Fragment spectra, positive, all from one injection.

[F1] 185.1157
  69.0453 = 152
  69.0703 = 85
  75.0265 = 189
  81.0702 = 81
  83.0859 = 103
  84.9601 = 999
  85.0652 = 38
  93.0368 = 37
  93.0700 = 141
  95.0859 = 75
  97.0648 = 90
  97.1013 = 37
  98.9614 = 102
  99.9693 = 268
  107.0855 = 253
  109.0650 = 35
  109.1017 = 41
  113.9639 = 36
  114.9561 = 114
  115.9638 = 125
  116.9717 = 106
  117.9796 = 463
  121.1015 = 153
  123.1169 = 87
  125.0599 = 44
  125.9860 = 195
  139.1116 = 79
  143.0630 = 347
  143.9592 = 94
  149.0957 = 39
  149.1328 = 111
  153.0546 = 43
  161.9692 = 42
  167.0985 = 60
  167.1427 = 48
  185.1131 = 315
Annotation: Ion formula C10H17O3+; adduct and structure open. A better scan would help confirm this. Much of the strong signal is not assigned to this ion. RT = 383 s

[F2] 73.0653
  50.4673 = 91
  51.5290 = 85
  55.0550 = 874 <C4H7+>
  56.0501 = 234
  59.3683 = 89
  63.3026 = 107
  63.9551 = 91
  73.0652 = 999 <precursor>
Annotation: Ion C4H9O+, likely [M+H]+ of C4H8O; structure open. Class: Organooxygen compounds. A better scan would help confirm this. Confidence 0.89. RT = 383 s.
Candidates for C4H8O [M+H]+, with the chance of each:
- 26% 2-methylpropanal, CC(C)C=O
- 14% Butanone, CCC(C)=O
- 13% Butanal, CCCC=O
- 47% none of these

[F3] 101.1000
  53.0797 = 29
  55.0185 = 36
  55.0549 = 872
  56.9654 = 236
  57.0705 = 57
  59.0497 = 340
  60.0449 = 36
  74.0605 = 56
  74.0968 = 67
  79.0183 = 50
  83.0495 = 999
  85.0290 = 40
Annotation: Formula: undetermined. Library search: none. RT = 382 s

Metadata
The study covers: Bacteria, Fungi
Acquired on: Q Exactive Plus
Material: building material coupon swab
Setting: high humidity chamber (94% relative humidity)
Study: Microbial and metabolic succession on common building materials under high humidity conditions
